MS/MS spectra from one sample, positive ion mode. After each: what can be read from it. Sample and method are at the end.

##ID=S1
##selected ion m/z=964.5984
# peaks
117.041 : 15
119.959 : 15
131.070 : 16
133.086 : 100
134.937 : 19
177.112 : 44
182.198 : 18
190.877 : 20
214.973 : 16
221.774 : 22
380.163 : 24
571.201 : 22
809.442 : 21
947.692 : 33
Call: Fragments with one fitting formula: 131.070 C6H11O3+. Retention time: 84 s. Collision energy 35.

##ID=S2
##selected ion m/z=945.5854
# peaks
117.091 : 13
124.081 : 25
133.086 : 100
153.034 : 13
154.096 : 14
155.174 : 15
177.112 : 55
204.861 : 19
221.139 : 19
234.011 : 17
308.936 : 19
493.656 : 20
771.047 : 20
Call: Fragments with one fitting formula: 117.091 C6H13O2+. Retention time: 76 s. Collision energy 35.

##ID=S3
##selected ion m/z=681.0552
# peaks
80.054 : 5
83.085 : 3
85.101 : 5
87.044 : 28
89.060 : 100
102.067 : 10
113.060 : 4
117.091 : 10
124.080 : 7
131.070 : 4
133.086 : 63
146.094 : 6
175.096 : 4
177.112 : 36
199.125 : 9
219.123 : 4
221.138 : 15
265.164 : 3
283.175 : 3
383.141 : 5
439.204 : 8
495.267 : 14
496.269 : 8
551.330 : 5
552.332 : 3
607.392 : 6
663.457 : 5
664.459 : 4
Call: Fragments with one fitting formula: 117.091 C6H13O2+, 89.060 C4H9O2+, 87.044 C4H7O2+, 85.101 C6H13+. Tentative formulas, best first: C31H21O16S+, score 0.71. Top candidate: [M+H]+ of C31H20O16S. Retention time: 84 s. Collision energy 35.

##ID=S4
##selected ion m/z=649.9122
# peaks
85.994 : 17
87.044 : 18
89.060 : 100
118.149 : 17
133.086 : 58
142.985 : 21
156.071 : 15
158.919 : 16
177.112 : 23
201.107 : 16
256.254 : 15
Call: Fragments with one fitting formula: 89.060 C4H9O2+, 87.044 C4H7O2+. Retention time: 86 s. Collision energy 35.

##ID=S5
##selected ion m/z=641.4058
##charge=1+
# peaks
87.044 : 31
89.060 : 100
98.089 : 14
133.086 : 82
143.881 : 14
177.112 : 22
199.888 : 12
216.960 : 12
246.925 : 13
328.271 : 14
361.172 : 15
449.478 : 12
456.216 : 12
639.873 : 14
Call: Fragments with one fitting formula: 89.060 C4H9O2+, 87.044 C4H7O2+. Retention time: 85 s. Collision energy 35.

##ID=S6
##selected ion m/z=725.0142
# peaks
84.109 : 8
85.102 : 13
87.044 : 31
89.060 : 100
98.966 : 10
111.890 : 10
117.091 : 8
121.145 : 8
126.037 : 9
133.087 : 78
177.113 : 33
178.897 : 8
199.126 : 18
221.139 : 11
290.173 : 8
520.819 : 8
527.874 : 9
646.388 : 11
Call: Fragments with one fitting formula: 117.091 C6H13O2+, 89.060 C4H9O2+, 87.044 C4H7O2+, 85.102 C6H13+. Retention time: 87 s. Collision energy 35.

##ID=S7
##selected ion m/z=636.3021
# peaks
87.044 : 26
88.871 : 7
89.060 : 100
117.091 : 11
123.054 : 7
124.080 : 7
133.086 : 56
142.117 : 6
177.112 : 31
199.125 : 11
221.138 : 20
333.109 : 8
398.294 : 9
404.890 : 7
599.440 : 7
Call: Fragments with one fitting formula: 117.091 C6H13O2+, 89.060 C4H9O2+, 87.044 C4H7O2+. The spectrum may be mixed. Retention time: 81 s. Collision energy 35.

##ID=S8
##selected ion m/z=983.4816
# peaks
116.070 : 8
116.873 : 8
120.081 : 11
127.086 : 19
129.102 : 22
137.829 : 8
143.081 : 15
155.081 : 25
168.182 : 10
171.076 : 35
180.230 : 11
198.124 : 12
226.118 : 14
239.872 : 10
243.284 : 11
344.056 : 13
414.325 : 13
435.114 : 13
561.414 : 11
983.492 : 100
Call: Fragments with one fitting formula: 171.076 C7H11N2O3+, 155.081 C7H11N2O2+, 143.081 C6H11N2O2+, 129.102 C6H13N2O+, 127.086 C6H11N2O+, 120.081 C8H10N+, 116.070 C5H10NO2+. Retention time: 92 s. Collision energy 35.

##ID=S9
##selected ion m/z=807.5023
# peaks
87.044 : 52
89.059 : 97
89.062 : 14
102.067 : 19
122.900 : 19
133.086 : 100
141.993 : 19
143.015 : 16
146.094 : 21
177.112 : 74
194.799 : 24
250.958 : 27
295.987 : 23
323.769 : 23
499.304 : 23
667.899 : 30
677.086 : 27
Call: Fragments with one fitting formula: 89.059 C4H9O2+, 87.044 C4H7O2+. Retention time: 77 s. Collision energy 35.

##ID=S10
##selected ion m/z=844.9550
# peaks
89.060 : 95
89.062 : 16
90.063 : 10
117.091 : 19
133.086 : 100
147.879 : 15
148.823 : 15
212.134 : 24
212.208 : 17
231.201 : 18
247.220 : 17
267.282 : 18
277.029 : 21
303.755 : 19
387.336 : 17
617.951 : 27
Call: Fragments with one fitting formula: 117.091 C6H13O2+, 89.060 C4H9O2+. The spectrum may be mixed. Retention time: 82 s. Collision energy 35.

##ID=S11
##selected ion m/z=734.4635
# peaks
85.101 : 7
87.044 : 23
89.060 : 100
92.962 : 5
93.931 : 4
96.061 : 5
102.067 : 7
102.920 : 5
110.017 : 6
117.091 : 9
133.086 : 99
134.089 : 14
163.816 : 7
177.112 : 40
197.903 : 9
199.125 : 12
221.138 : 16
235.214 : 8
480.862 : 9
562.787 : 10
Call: Fragments with one fitting formula: 117.091 C6H13O2+, 89.060 C4H9O2+, 87.044 C4H7O2+, 85.101 C6H13+. The spectrum may be mixed. Retention time: 78 s. Collision energy 35.

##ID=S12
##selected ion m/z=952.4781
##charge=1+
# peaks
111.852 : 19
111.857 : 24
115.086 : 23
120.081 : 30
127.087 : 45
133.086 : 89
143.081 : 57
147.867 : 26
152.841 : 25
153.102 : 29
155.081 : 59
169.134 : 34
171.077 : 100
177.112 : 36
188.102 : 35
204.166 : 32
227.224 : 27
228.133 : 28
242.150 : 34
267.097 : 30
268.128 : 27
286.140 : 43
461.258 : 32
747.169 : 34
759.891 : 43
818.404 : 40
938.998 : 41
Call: Fragments with one fitting formula: 171.077 C7H11N2O3+, 169.134 C9H17N2O+, 155.081 C7H11N2O2+, 153.102 C8H13N2O+, 143.081 C6H11N2O2+, 127.087 C6H11N2O+, 120.081 C8H10N+, 115.086 C5H11N2O+. Retention time: 92 s. Collision energy 35.

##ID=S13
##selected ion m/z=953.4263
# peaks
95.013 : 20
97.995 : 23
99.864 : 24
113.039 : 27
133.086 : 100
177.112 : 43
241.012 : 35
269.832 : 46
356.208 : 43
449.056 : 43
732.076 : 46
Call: Fragments with one fitting formula: 95.013 C5H3O2+. Retention time: 84 s. Collision energy 35.

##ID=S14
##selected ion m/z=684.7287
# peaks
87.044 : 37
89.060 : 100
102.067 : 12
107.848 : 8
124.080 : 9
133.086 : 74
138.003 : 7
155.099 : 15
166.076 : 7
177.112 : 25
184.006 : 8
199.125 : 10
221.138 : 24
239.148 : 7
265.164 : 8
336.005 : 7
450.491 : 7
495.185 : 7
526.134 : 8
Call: Fragments with one fitting formula: 89.060 C4H9O2+, 87.044 C4H7O2+. Retention time: 79 s. Collision energy 35.

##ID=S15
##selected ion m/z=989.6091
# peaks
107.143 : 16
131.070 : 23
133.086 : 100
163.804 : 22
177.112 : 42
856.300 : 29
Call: Fragments with one fitting formula: 131.070 C6H11O3+. Retention time: 83 s. Collision energy 35.

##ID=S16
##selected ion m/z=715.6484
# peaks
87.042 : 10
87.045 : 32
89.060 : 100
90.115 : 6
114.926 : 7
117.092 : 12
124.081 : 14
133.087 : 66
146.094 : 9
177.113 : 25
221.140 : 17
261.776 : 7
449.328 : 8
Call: Fragments with one fitting formula: 89.060 C4H9O2+, 87.045 C4H7O2+. Retention time: 77 s. Collision energy 35.

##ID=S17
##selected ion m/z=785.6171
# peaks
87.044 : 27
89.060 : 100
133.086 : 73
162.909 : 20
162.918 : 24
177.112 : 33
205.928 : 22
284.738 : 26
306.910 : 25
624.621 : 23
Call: Fragments with one fitting formula: 89.060 C4H9O2+, 87.044 C4H7O2+. Retention time: 83 s. Collision energy 35.

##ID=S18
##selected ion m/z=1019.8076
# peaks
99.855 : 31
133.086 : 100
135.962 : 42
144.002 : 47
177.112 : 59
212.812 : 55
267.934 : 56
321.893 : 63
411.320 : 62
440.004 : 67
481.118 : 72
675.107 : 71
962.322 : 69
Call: A weak lead: Hex2Cer 44:1;O2, C56H107NO13, [M+NH4]+. Retention time: 85 s. Collision energy 35.

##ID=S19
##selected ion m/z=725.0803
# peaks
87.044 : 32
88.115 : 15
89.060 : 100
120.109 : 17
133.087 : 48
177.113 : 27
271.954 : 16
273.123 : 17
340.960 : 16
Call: Fragments with one fitting formula: 89.060 C4H9O2+, 87.044 C4H7O2+. Retention time: 86 s. Collision energy 35.

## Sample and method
Source: Homo sapiens
Acquired on: Obitrap ID-X Tribrid
Run details: material: tibial bone; clinical group: deceased body donor; method: reversed-phase C18, positive ESI, lipidomics; time: 834 days post-mortem; decomposition stage: Skeletonised
Data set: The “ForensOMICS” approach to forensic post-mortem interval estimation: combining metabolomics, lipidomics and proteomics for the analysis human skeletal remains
